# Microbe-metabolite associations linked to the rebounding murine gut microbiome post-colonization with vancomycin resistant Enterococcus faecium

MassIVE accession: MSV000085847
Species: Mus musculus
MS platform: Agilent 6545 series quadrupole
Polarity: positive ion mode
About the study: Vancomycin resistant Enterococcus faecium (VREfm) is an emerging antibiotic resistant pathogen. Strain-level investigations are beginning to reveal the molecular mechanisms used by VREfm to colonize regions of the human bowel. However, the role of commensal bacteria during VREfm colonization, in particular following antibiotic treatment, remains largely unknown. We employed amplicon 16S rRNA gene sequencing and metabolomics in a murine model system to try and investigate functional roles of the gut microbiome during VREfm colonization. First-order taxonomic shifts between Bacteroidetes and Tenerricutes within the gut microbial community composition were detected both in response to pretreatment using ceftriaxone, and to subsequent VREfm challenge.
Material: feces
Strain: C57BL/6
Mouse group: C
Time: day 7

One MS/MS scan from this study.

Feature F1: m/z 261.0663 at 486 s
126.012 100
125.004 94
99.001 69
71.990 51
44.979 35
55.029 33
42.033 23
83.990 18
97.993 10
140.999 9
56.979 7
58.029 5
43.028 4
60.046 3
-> Tentative composition C8H13N4O4S+. Estimated probability 0.67.
Peak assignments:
- 42.033 C2H4N+
- 44.979 CHS+
- 55.029 C2H3N2+
- 56.979 C2HS+
- 58.029 C2H4NO+
- 71.990 C2H2NS+
- 83.990 C3H2NS+
- 97.993 C3H2N2S+•
- 99.001 C3H3N2S+
- 126.012 C4H4N3S+
